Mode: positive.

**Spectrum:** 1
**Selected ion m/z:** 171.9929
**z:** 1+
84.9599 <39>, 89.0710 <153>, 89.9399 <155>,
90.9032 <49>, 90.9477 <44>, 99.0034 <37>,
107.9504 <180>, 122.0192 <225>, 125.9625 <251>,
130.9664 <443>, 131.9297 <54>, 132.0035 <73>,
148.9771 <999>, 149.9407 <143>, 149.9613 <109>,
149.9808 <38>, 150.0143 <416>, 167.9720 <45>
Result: Likely inorganic or metal-containing ion. Estimated probability 0.80. Observed at 33 s.

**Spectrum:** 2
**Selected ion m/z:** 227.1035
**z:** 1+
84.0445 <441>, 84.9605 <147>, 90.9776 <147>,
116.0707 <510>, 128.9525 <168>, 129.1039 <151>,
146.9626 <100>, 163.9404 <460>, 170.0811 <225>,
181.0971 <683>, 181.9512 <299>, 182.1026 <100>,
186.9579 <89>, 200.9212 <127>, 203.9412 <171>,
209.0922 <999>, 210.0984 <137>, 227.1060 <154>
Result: [M+H]+ of C10H14N2O4; a weak lead is PyroGlu-Pro, O=C1CCC(C(=O)N2CCCC2C(=O)O)N1 or something close to it. Class: Carboxylic acids and derivatives. A better scan would help confirm this. Estimated probability 0.57. Observed at 35 s.
Possible structures for C10H14N2O4 [M+H]+ (probability): PyroGlu-Pro, O=C1CCC(C(=O)N2CCCC2C(=O)O)N1 (18%); CC1=NC(C(=O)N2CCCC2C(=O)O)CO1 (5%); something else (77%)
Fragment ions: 209.0922 C10H13N2O3+ loss of H2O; 181.0971 C9H13N2O2+ loss of CH2O2; 170.0811 C8H12NO3+ loss of C2H3NO; 116.0707 C5H10NO2+; 84.0445 C4H6NO+

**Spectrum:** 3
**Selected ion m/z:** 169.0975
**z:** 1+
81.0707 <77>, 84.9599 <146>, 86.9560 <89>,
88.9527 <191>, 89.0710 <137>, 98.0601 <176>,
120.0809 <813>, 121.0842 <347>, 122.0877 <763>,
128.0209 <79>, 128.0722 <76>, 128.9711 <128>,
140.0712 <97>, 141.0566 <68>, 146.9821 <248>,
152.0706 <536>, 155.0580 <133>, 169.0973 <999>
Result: Composition C8H13N2O2+; not identified further. Observed at 32 s.

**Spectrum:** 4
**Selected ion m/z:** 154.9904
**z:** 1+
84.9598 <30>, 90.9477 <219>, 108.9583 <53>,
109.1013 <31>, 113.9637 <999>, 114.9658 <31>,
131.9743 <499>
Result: Likely inorganic or metal-containing ion. Estimated probability 0.80. Observed at 34 s.

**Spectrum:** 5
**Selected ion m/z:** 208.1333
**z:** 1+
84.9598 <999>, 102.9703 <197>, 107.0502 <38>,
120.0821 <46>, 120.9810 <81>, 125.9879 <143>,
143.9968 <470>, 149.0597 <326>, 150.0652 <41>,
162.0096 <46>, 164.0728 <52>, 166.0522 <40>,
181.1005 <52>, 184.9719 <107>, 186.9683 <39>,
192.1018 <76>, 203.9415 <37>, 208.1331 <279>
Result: Tentative composition C12H18NO2+. Some main peaks are unassigned, so the spectrum may be mixed. Observed at 36 s.

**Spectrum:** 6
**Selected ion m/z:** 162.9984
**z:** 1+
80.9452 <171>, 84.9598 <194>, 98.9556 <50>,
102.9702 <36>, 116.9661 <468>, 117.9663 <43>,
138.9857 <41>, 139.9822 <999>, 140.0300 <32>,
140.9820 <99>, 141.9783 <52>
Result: Likely inorganic or metal-containing ion. Estimated probability 0.80. Observed at 33 s.

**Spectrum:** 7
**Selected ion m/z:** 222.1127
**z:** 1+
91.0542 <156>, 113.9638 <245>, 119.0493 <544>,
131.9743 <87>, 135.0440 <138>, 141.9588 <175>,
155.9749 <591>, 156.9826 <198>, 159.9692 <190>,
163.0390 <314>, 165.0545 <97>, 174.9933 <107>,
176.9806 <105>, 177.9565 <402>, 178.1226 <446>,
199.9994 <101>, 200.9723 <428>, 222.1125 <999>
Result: Composition C12H16NO3+; not identified further. Observed at 33 s.

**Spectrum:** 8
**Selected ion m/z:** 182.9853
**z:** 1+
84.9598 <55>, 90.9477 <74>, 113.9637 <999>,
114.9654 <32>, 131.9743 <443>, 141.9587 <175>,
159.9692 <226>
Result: Likely inorganic or metal-containing ion. Estimated probability 0.80. Observed at 32 s.

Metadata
Source: Zea mays with Bacillus subtilis
MS platform: Q-Exactive
Study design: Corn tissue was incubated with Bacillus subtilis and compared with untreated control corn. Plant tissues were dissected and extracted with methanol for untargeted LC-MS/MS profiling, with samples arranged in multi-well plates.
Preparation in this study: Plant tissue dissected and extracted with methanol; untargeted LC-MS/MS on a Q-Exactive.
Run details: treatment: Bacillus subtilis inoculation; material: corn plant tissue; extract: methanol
Study: Corn-Bacillus Interaction V
